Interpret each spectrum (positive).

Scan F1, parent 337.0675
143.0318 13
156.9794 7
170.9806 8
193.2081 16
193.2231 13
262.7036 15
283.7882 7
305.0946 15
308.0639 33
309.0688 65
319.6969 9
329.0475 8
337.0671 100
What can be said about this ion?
Best ion formula, uncertain: C17H14NaO6+. RT = 11.5 min

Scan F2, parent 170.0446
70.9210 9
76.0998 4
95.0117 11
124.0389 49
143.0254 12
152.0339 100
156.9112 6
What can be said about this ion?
Likely N-(2-furoyl)glycine, O=C(O)CNC(=O)c1ccco1 (C7H7NO4, [M+H]+). Estimated probability 0.76. RT = 2.8 min.
Annotated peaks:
- 95.0117 C5H3O2+ (piece *C(=O)c1ccco1)
- 124.0389 C6H6NO2+
- 152.0339 C7H6NO3+
Possible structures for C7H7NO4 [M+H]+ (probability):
- N-(2-furoyl)glycine, O=C(O)CNC(=O)c1ccco1: 0.76
- something else: 0.24

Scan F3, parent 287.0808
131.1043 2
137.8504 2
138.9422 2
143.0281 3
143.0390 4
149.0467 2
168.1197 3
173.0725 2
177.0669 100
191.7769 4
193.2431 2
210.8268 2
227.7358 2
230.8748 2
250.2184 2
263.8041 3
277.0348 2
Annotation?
[M+H]+ of C9H20O6P2; best candidate, uncertain: CCC1(COP(C)(=O)OC)COP(C)(=O)OC1. This scan alone may not settle the call. Estimated probability 0.66. RT = 1.9 min.
Annotated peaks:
- 177.0669 C7H14O3P+
Possible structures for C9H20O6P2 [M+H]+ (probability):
- CCC1(COP(C)(=O)OC)COP(C)(=O)OC1: 0.66
- something else: 0.34

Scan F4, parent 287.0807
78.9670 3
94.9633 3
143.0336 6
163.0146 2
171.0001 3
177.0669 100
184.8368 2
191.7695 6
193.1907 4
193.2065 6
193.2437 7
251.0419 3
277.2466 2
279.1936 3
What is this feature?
Best ion formula, uncertain: C9H21O6P2+. This scan alone may not settle the call. Estimated probability 0.72. RT = 2.8 min.
Annotated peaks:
- 177.0669 C7H14O3P+
Possible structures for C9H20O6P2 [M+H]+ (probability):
- CCC1(COP(C)(=O)OC)COP(C)(=O)OC1: 0.24
- something else: 0.76

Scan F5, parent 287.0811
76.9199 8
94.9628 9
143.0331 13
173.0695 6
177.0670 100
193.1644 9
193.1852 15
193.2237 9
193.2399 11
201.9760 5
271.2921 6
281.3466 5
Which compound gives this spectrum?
[M+H]+ of C9H20O6P2; best candidate, uncertain: CCC1(COP(C)(=O)OC)COP(C)(=O)OC1. This scan alone may not settle the call. Estimated probability 0.51. RT = 11.3 min.
Annotated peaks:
- 177.0670 C7H14O3P+
Possible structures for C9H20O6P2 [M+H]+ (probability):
- CCC1(COP(C)(=O)OC)COP(C)(=O)OC1: 0.51
- something else: 0.49

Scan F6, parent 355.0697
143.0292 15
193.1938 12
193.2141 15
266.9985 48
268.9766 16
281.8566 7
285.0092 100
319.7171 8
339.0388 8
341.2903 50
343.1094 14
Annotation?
Likely siloxane background ion. This scan alone may not settle the call. Estimated probability 0.93. RT = 2.9 min

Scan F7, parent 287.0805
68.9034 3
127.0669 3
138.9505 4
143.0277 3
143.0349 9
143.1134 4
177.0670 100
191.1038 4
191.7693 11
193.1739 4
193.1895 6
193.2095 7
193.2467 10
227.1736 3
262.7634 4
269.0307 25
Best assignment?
Best ion formula, uncertain: C9H21O6P2+. This scan alone may not settle the call. Estimated probability 0.72. RT = 4.5 min.
Annotated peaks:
- 177.0670 C7H14O3P+
Possible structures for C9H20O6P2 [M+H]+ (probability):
- CCC1(COP(C)(=O)OC)COP(C)(=O)OC1: 0.24
- something else: 0.76

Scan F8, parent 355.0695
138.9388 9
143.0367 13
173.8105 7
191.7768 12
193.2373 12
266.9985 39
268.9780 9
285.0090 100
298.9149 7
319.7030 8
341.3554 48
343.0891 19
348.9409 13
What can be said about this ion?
Likely siloxane background ion. This scan alone may not settle the call. Estimated probability 0.93. RT = 0.3 min

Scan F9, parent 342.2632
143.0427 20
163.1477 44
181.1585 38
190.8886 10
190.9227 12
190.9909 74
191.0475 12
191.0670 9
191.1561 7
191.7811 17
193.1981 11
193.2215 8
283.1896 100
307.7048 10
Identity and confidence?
Best ion formula, uncertain: C19H36NO4+. Estimated probability 0.89. RT = 9.0 min.
Annotated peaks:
- 163.1477 C12H19+
- 181.1585 C12H21O+
- 283.1896 C16H27O4+

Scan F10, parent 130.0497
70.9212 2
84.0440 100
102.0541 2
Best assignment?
C5H8NO3+; most likely C5H7NO3 as [M+H]+. No structure assigned. Estimated probability 0.84. RT = 3.6 min.
Annotated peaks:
- 84.0440 C4H6NO+
Possible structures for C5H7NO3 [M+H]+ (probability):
- Pyroglutamic acid, O=C1CCC(C(=O)O)N1: 0.14
- something else: 0.86

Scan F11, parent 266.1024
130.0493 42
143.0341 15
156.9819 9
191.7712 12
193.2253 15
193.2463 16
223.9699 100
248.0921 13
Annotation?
Best ion formula, uncertain: C13H16NO5+. Much of the strong signal is not assigned to this ion. RT = 5.5 min

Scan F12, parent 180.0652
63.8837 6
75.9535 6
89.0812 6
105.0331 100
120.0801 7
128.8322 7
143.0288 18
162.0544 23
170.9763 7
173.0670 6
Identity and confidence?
C9H10NO3+; most likely C9H9NO3 as [M+H]+. No structure assigned. This scan alone may not settle the call. Estimated probability 0.89. RT = 6.8 min.
Annotated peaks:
- 105.0331 C7H5O+
- 162.0544 C9H8NO2+
Possible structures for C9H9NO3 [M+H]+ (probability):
- Hippuric acid, O=C(O)CNC(=O)c1ccccc1: 0.39
- O=C(O)CNC=C1C=CC=CC1=O: 0.03
- something else: 0.58

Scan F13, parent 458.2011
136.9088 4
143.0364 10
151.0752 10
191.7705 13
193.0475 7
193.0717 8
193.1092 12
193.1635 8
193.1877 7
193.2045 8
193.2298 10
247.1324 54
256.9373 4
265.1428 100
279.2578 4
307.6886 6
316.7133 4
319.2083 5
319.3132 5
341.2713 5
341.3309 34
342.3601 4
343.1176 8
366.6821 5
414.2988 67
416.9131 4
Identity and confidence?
C21H32NO10+; most likely C21H28O10 as [M+NH4]+. No structure assigned. Estimated probability 0.79. RT = 6.7 min.
Annotated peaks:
- 151.0752 C9H11O2+
- 193.1092 C11H15NO2+•
- 247.1324 C15H19O3+
- 265.1428 C15H21O4+
- 343.1176 C19H19O6+

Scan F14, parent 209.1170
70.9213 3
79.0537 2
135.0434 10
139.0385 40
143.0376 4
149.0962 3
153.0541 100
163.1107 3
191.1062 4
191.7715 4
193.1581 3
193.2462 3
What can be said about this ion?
C12H17O3+; most likely C12H16O3 as [M+H]+. No structure assigned. Estimated probability 0.74. RT = 8.6 min.
Annotated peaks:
- 135.0434 C8H7O2+
- 139.0385 C7H7O3+
- 153.0541 C8H9O3+

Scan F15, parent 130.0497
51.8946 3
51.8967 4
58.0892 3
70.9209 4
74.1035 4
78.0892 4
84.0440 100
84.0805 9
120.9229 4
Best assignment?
Composition C5H8NO3+; not identified further. This scan alone may not settle the call. Estimated probability 0.98. RT = 1.2 min.
Annotated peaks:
- 84.0440 C4H6NO+
Possible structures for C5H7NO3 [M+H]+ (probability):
- Pyroglutamic acid, O=C1CCC(C(=O)O)N1: 0.21
- 4-hydroxy-2,3-dihydro-1H-pyrrole-2-carboxylic acid, O=C(O)C1CC(O)=CN1: 0.05
- something else: 0.74

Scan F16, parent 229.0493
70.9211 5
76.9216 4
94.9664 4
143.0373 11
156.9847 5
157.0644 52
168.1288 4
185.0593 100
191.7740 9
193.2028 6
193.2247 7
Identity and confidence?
Tentative formulas, best first: C13H9O4+ (44% of fragment height). The first would be C13H8O4 as [M+H]+. Assuming C13H9O4+: fragments: 185.0593 C12H9O2+, 157.0644 C11H9O+. Neutral losses: CO2 to 185.0593. RT = 5.8 min

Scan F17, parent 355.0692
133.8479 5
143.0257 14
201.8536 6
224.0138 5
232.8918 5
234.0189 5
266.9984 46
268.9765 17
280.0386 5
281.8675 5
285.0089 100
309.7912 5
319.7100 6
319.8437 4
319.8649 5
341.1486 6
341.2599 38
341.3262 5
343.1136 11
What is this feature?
Likely siloxane background ion. This scan alone may not settle the call. Estimated probability 0.93. RT = 2.1 min

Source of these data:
Source: Homo sapiens
Acquired on: LTQ Orbitrap
Study design: Postprandial urine metabolomics in a randomized, single-blinded, two-arm trial of bilberry (Vaccinium myrtillus) and blueberry (Vaccinium corymbosum) supplements. Urine was collected at baseline and several times after intake to follow metabolite kinetics. The data were used to test feature-based molecular networking with nutrition-specific spectral libraries.
Sample metadata: time: 360 min; material: urine; method: positive ionization, DDA, LTQ Orbitrap; treatment: blueberry (Vaccinium corymbosum) supplement
Data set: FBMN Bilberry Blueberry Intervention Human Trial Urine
Keywords: Metabolomics, Clinical trial, Human Urine, High Resolution LC-MS
